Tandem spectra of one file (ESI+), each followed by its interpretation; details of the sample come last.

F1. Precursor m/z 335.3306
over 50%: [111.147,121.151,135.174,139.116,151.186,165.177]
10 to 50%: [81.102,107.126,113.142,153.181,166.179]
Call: The ion is C23H43O+. A better scan would help confirm this. Some main peaks are unassigned, so the spectrum may be mixed. RT = 37.8 min

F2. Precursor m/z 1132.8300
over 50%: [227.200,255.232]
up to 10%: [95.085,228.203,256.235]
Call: Best ion formula, uncertain: C58H118NO19+. (p = 0.54). RT = 37.9 min.
Fragment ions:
m/z 255.232 C16H31O2+
m/z 227.200 C14H27O2+
Ranked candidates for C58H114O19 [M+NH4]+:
CCCCCCCCCCCCCC(=O)OCCOCCOCCOCCOCCOCCOCCOCCOCCOCCOCCOCCOCCOCCOCCOCCOC(=O)CCCCCCCCCCC (in silico) 0.16
none of these 0.84

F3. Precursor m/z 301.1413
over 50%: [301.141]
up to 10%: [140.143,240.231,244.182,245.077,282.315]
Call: Best ion formula, uncertain: C16H22NaO4+. A better scan would help confirm this. RT = 38.0 min

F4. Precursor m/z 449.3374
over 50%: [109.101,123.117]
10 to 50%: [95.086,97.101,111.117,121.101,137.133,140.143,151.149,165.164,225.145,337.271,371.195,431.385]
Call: By mass alone: 165.164 C12H21+, 151.149 C11H19+, 140.143 C9H18N+, 137.133 C10H17+, 123.117 C9H15+, 121.101 C9H13+, 111.117 C8H15+, 109.101 C8H13+, 97.101 C7H13+, 95.086 C7H11+. No formula scored well. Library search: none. RT = 38.1 min

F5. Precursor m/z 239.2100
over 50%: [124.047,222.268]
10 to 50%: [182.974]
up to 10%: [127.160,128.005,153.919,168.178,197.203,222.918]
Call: The ion is C14H27N2O+. A better scan would help confirm this. Some main peaks are unassigned, so the spectrum may be mixed. RT = 38.3 min

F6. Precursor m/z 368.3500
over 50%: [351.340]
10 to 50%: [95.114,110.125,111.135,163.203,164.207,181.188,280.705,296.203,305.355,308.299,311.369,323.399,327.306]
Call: The ion is C23H46NO2+. A better scan would help confirm this. Some main peaks are unassigned, so the spectrum may be mixed. RT = 38.4 min

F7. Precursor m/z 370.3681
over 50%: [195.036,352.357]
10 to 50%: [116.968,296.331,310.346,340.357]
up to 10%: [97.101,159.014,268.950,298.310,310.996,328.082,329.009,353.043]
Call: Best ion formula, uncertain: C23H48NO2+. A better scan would help confirm this. (p = 0.81). RT = 38.4 min.
Fragment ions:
m/z 352.357 C23H46NO+ (H2O lost)
m/z 340.357 C22H46NO+ (CH2O lost)
m/z 310.346 C21H44N+ (C2H4O2 lost)
m/z 296.331 C20H42N+ (C3H6O2 lost)

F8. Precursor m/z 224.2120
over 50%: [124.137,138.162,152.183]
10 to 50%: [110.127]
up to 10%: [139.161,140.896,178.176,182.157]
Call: The ion is C13H26N3+. A better scan would help confirm this. Some main peaks are unassigned, so the spectrum may be mixed. RT = 38.5 min

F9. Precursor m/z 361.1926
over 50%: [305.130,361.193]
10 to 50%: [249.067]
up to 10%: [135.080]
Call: C21H30O3P+; most likely C21H29O3P as [M+H]+. No structure assigned. (p = 0.70). RT = 38.6 min.
Fragment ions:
m/z 361.193 C21H30O3P+ precursor
m/z 305.130 C17H22O3P+ (C4H8 lost)
m/z 249.067 C13H14O3P+
Ranked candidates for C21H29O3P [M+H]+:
CC(C)(C)c1ccc(OP(C)(=O)Oc2ccc(C(C)(C)C)cc2)cc1 0.20
CC(C)(C)c1ccccc1OP(C)(=O)Oc1ccccc1C(C)(C)C (in silico) 0.04
none of these 0.76

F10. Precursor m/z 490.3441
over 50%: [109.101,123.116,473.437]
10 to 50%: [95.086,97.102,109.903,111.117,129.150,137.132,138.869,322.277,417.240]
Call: By mass alone: 137.132 C10H17+, 123.116 C9H15+, 111.117 C8H15+, 109.101 C8H13+, 97.102 C7H13+, 95.086 C7H11+. No formula scored well. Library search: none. RT = 38.8 min

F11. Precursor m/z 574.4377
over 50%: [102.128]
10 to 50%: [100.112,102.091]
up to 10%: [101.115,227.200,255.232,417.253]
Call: By mass alone: 102.128 C6H16N+, 100.112 C6H14N+. Candidate ion formulas, none certain: C35H61NO3P+ 0.11. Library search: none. RT = 38.8 min

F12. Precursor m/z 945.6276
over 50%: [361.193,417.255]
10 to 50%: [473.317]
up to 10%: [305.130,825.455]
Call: Best ion formula, uncertain: C58H91O6P2+. (p = 0.65). RT = 38.9 min.
Ranked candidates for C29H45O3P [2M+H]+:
bis(2,4-ditert-butylphenyl) methyl phosphite, COP(Oc1ccc(C(C)(C)C)cc1C(C)(C)C)Oc1ccc(C(C)(C)C)cc1C(C)(C)C 0.29
CC(C)(C)c1ccc(OP(C)(=O)Oc2ccc(C(C)(C)C)cc2C(C)(C)C)c(C(C)(C)C)c1 0.11
none of these 0.60

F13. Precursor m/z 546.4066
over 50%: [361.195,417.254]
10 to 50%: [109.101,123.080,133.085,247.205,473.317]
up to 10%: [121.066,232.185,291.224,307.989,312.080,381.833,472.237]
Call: By mass alone: 121.066 C8H9O+, 109.101 C8H13+. Candidate ion formulas, none certain: C33H57NO3P+ 0.13. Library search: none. RT = 38.9 min

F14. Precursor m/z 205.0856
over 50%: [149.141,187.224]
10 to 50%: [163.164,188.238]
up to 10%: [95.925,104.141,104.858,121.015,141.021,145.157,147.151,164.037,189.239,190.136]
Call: The ion is C12H13O3+. A better scan would help confirm this. Some main peaks are unassigned, so the spectrum may be mixed. RT = 39.0 min

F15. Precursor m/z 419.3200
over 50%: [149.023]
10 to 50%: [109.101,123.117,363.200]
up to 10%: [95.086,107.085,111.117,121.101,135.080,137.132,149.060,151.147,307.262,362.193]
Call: By mass alone: 137.132 C10H17+, 123.117 C9H15+, 111.117 C8H15+, 109.101 C8H13+, 95.086 C7H11+. No formula scored well. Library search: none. RT = 39.2 min

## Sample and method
Species: Homo sapiens
Acquired on: LTQ Orbitrap Velos
Preparation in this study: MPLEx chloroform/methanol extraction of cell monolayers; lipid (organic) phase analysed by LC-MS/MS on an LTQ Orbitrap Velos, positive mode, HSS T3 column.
Run details: time: 0 h; material: primary human airway epithelial cells; method: lipidomics LC-MS/MS positive mode, HSS T3 column, LTQ Orbitrap Velos; treatment: icMERS-CoV infection
Title: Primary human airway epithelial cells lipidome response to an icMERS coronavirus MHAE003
